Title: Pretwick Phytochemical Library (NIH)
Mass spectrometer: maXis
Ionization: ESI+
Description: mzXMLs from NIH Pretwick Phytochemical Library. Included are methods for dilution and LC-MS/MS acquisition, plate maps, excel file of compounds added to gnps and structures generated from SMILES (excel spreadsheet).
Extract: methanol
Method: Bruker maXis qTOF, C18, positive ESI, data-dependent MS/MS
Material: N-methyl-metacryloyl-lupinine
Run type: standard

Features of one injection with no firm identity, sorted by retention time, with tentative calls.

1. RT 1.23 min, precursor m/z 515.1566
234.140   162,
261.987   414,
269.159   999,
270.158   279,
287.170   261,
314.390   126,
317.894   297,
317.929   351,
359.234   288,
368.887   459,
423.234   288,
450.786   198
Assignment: Ion formula probably C26H32BrN2O4+. Much of the strong signal is not assigned to this ion.

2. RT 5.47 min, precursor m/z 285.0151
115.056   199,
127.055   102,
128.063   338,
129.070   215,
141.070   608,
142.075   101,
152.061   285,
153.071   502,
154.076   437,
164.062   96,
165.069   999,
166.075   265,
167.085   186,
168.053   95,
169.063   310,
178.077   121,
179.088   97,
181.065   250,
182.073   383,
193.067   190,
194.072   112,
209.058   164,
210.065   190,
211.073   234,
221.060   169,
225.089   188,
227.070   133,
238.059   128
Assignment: Reads as calcium adduct ion (CaC7H12NO7Na+).

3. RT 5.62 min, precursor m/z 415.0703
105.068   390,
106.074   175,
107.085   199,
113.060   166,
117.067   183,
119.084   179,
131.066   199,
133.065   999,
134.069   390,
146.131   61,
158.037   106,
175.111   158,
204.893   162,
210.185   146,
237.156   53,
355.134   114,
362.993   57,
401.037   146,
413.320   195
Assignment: Ion formula probably C23H21Cl2OS+. This scan alone may not settle the call. Much of the strong signal is not assigned to this ion.

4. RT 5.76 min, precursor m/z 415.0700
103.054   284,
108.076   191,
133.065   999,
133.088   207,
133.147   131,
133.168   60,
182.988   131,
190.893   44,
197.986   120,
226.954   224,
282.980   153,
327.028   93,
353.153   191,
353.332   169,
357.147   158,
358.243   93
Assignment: Ion formula probably C23H21Cl2OS+. This scan alone may not settle the call.
Candidates for C23H20Cl2OS [M+H]+, with the chance of each: Cc1ccc(C(=O)CC(Sc2ccc(Cl)cc2)c2ccc(Cl)cc2)cc1C, p=0.25; something else, p=0.75
Peak formulas, by exact mass: 103.054: C8H7+; 133.065: C9H9O+

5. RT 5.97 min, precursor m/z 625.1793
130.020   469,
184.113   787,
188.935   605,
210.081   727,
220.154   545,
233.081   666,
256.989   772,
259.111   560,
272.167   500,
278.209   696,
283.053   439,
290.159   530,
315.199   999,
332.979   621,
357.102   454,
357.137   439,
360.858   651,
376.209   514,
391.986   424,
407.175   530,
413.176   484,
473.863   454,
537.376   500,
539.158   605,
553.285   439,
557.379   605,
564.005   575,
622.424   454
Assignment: Ion formula probably C28H33O16+. This scan alone may not settle the call. Much of the strong signal is not assigned to this ion.

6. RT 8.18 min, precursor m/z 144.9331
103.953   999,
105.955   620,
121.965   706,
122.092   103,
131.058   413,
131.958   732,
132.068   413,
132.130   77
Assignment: Reads as inorganic or metal-containing ion.

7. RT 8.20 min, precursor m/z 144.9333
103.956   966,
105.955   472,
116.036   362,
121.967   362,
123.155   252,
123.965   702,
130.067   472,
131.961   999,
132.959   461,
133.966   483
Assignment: Reads as inorganic or metal-containing ion.

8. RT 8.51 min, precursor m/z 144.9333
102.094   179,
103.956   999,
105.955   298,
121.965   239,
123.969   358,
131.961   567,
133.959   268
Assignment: Reads as inorganic or metal-containing ion.

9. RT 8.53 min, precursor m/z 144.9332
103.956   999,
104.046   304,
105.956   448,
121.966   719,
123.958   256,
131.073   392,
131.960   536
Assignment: Reads as inorganic or metal-containing ion.

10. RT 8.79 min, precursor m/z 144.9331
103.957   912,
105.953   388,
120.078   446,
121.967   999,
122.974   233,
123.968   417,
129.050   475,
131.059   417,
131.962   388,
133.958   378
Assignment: Reads as inorganic or metal-containing ion.

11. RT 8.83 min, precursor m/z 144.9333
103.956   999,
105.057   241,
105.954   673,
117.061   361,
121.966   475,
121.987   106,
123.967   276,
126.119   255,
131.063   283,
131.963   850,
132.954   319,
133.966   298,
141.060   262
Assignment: Reads as inorganic or metal-containing ion.

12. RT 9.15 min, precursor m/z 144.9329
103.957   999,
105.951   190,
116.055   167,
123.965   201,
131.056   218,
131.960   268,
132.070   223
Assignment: Reads as inorganic or metal-containing ion. This scan alone may not settle the call.

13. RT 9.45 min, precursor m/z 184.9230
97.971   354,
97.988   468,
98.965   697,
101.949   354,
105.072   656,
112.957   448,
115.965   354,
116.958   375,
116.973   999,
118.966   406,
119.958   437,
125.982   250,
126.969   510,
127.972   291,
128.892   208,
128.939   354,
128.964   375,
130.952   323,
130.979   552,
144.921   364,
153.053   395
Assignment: Reads as inorganic or metal-containing ion.

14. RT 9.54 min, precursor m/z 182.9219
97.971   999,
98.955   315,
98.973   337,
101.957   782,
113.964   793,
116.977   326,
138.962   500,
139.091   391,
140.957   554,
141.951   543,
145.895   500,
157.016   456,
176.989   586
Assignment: Reads as inorganic or metal-containing ion.

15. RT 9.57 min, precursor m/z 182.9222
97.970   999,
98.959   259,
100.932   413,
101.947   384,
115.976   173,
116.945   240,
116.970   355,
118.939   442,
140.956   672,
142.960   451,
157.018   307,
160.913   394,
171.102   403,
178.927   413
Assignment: Reads as inorganic or metal-containing ion.

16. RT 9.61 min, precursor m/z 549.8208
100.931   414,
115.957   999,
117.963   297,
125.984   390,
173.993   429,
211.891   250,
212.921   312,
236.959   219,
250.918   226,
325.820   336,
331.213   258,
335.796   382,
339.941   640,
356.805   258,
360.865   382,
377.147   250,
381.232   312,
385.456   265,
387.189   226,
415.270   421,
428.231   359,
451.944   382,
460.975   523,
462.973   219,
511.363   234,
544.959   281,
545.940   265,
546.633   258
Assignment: Reads as inorganic or metal-containing ion.

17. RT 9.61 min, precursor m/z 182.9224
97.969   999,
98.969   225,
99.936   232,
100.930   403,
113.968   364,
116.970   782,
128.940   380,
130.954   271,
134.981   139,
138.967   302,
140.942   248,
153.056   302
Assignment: Reads as inorganic or metal-containing ion.

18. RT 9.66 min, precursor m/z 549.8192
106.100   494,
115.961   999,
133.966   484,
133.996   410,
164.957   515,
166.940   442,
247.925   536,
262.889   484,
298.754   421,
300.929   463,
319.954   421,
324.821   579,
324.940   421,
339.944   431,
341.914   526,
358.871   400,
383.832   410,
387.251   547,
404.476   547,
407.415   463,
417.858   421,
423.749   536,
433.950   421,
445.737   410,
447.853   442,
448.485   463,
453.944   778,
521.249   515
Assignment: Reads as inorganic or metal-containing ion.

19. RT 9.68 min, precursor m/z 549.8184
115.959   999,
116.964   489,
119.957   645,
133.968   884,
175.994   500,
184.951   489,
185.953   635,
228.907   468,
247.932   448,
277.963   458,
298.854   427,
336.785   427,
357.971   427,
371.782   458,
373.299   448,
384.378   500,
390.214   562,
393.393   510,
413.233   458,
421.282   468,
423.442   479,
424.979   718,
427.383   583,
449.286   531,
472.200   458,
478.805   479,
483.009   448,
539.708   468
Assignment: Reads as inorganic or metal-containing ion.
